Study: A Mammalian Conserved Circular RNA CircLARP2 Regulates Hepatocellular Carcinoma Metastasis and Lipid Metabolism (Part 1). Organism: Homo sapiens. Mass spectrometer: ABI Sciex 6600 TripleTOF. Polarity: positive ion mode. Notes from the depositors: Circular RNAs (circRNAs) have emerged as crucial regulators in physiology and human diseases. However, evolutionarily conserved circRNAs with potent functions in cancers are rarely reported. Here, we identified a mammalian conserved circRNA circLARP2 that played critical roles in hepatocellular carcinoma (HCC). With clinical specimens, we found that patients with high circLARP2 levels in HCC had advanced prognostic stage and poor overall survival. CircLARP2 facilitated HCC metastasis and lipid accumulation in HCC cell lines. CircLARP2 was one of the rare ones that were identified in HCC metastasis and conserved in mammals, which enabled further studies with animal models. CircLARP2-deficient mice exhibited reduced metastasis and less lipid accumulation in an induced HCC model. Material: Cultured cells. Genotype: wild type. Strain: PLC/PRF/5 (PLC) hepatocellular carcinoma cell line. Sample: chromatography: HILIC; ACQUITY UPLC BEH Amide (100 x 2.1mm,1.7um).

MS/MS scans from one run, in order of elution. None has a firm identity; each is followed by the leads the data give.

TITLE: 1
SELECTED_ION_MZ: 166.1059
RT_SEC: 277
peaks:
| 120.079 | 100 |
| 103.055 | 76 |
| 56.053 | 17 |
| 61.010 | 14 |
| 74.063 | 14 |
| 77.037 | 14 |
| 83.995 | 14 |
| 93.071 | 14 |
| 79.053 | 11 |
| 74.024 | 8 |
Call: No confident formula. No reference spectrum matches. The spectrum may be mixed.

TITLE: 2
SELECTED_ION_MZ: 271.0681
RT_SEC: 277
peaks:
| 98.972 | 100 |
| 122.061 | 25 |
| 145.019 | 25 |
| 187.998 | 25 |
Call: Ion formula probably C9H16KN2O5+. This ion alone may not settle the call. (p = 0.71)

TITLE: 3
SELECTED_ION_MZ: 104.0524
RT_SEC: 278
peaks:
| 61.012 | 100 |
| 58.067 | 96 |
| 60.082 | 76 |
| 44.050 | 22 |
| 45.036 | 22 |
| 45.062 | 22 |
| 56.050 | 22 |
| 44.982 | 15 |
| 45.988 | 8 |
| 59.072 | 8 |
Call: Neutral losses: CH4S to 56.050. Composition C4H10NS+; not identified further. A better scan would help confirm this.

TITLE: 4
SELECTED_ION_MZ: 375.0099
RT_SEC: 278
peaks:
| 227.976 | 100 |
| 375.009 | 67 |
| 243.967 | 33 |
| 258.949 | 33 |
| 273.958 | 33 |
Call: Reads as inorganic or metal-containing ion. (p = 0.65)

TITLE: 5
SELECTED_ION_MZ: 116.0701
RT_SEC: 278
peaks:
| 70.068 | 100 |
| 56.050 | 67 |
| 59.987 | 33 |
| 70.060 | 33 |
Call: Neutral losses: C2H4O2 to 56.050. C5H10NO2+; most likely C5H9NO2 as [M+H]+. No structure assigned.

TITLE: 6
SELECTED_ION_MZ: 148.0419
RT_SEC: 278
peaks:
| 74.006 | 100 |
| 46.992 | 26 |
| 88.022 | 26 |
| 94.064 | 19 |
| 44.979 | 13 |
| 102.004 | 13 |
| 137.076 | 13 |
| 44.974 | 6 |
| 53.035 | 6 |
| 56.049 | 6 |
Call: Neutral losses: C2H4O2 to 88.022. Ion formula probably C5H10NO2S+. This spectrum alone may not be enough to confirm it. (p = 0.68)

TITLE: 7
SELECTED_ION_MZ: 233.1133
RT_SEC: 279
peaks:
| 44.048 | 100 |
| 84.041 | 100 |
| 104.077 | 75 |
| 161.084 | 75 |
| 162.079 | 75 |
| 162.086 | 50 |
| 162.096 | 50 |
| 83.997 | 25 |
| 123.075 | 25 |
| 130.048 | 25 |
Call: Ion formula probably C9H17N2O5+. A better scan would help confirm this. Some main peaks are unassigned, so the spectrum may be mixed.

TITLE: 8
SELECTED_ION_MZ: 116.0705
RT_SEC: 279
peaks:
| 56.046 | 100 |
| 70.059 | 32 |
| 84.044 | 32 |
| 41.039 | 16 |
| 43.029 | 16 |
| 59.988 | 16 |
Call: Neutral losses: CH4O to 84.044, C2H5NO2 to 41.039. C5H10NO2+; most likely C5H9NO2 as [M+H]+. No structure assigned. Some main peaks are unassigned, so the spectrum may be mixed.

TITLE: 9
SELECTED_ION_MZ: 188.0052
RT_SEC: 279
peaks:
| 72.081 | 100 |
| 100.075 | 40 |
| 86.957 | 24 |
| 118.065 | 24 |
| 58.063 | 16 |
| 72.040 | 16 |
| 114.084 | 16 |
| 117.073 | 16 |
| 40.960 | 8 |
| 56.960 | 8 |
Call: No confident formula. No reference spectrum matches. The spectrum may be mixed.

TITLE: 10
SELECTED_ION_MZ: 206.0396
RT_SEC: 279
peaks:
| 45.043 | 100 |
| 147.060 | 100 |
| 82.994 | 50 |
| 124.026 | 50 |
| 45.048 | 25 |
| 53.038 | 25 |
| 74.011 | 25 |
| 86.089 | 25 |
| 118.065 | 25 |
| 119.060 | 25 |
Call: Small ions: 118.065 C8H8N+, 53.038 C4H5+. No confident formula. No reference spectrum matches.

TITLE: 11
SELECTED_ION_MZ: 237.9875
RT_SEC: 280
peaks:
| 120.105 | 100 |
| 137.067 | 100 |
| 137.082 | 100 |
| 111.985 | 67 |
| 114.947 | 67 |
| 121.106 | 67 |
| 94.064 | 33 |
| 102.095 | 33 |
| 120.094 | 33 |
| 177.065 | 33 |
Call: Reads as inorganic or metal-containing ion. A better scan would help confirm this. (p = 0.78)

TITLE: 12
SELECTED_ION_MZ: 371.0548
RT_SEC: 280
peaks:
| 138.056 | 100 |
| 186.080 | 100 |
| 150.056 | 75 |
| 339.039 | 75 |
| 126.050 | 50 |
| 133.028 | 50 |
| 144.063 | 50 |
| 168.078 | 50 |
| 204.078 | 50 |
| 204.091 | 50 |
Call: No confident formula. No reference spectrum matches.

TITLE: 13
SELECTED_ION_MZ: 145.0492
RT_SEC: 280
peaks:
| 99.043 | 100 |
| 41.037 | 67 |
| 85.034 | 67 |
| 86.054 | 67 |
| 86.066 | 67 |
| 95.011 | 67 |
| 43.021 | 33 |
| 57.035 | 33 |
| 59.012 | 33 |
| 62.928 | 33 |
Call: Neutral losses: CH2O2 to 99.043. Composition C6H9O4+; not identified further. Some main peaks are unassigned, so the spectrum may be mixed.

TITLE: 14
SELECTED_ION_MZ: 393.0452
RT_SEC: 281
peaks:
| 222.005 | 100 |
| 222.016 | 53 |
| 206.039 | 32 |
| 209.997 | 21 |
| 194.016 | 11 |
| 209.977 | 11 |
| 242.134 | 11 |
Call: Candidate ion formulas, none certain: C11H14N4O10P+, score 0.09. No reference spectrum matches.

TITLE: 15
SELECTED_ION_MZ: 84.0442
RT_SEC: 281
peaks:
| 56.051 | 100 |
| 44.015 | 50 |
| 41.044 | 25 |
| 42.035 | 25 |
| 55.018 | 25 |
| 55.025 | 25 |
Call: Composition C4H6NO+; not identified further. Possibly formed in the source.

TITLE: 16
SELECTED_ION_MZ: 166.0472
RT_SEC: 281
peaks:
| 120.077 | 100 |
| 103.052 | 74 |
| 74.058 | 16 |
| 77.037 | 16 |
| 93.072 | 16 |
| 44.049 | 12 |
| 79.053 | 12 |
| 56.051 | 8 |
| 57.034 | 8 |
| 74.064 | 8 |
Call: Ion formula probably C6H9NNaO3+. This ion alone may not settle the call. Some main peaks are unassigned, so the spectrum may be mixed.

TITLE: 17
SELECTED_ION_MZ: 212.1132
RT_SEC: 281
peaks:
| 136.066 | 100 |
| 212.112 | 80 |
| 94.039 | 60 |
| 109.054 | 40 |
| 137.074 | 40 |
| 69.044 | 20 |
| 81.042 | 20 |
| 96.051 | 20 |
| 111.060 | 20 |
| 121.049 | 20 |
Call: Neutral losses: C3H9NO2 to 121.049. Small ions: 69.044 C3H5N2+. No confident formula. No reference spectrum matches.

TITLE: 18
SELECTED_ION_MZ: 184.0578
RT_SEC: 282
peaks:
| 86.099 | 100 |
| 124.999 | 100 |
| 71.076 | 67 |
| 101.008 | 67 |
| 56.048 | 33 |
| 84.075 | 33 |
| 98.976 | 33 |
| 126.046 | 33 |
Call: Composition C6H11NNaO4+; not identified further. This ion alone may not settle the call. Some main peaks are unassigned, so the spectrum may be mixed.

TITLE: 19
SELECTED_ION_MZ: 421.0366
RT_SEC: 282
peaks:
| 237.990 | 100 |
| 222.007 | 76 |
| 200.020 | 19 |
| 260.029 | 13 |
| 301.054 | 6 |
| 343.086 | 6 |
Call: Candidate ion formulas, none certain: C14H17N2O9S2+, score 0.33. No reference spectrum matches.

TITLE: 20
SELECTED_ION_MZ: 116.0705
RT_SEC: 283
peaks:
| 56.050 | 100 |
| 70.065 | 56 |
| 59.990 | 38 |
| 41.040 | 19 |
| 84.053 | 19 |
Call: Neutral losses: CH2O2 to 70.065, C2H4O2 to 56.050. C5H10NO2+; most likely C5H9NO2 as [M+H]+. No structure assigned. (p = 0.81).
Ranked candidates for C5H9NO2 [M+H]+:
  Proline, O=C(O)C1CCCN1, p=0.18
  not listed, p=0.82

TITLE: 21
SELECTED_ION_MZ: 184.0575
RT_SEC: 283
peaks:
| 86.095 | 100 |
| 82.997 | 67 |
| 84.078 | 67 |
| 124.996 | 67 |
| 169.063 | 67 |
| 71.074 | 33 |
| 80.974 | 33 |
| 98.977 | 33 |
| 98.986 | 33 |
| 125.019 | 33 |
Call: Composition C6H11NNaO4+; not identified further. This ion alone may not settle the call. Some main peaks are unassigned, so the spectrum may be mixed.

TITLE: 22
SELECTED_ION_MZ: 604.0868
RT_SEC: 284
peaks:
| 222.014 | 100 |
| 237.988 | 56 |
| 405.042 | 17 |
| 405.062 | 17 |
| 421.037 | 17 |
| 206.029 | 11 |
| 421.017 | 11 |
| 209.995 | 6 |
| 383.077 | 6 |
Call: Candidate ion formulas, none certain: C28H23NNaO11S+, score 0.10. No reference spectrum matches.

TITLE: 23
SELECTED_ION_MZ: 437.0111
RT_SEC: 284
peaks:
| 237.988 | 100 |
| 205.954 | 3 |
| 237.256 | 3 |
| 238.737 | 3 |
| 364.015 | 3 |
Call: Reads as inorganic or metal-containing ion. A better scan would help confirm this. (p = 0.78)

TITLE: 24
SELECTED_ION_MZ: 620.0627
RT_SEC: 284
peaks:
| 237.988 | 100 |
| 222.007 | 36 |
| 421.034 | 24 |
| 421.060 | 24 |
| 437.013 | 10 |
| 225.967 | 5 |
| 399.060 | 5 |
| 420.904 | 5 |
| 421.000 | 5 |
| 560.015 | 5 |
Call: No confident formula. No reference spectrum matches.

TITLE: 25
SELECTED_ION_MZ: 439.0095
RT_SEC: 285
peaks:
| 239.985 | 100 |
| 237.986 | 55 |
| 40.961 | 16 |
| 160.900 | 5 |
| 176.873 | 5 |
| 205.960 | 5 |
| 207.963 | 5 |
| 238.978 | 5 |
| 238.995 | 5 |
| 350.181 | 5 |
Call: Reads as inorganic or metal-containing ion. (p = 0.80)

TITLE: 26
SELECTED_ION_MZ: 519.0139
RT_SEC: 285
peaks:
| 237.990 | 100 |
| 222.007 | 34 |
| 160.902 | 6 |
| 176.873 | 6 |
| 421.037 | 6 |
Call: Reads as inorganic or metal-containing ion. A better scan would help confirm this. (p = 0.78)

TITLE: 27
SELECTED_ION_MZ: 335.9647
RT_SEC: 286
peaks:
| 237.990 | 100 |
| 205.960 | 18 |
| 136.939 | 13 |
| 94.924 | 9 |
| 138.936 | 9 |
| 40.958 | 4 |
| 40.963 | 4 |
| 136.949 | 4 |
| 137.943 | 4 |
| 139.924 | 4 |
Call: Reads as inorganic or metal-containing ion. (p = 0.80)

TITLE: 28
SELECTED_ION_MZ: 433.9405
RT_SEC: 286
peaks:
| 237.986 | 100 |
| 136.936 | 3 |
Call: Reads as inorganic or metal-containing ion. A better scan would help confirm this. (p = 0.78)

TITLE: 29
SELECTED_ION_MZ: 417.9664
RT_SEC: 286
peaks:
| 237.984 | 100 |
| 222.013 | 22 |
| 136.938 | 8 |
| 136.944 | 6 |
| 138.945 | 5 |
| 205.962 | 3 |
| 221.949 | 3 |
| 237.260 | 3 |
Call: Reads as inorganic or metal-containing ion. (p = 0.80)

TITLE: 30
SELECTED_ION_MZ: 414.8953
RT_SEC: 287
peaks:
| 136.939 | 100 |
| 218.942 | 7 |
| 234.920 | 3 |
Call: Reads as inorganic or metal-containing ion. A better scan would help confirm this. (p = 0.78)

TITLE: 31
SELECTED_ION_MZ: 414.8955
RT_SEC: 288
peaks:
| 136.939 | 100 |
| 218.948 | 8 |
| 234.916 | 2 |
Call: Reads as inorganic or metal-containing ion. A better scan would help confirm this. (p = 0.78)

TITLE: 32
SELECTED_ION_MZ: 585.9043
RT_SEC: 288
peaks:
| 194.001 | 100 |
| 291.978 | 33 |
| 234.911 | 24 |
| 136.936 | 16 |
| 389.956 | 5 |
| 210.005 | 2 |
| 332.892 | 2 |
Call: Reads as inorganic or metal-containing ion. (p = 0.80)

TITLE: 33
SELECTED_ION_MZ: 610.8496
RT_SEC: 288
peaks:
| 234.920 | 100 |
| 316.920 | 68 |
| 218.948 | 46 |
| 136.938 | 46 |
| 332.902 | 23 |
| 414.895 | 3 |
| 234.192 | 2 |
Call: Reads as inorganic or metal-containing ion. (p = 0.80)

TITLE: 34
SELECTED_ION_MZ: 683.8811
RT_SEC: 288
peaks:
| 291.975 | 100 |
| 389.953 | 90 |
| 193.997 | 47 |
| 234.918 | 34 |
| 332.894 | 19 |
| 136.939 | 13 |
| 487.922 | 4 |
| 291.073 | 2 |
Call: Reads as inorganic or metal-containing ion. (p = 0.80)
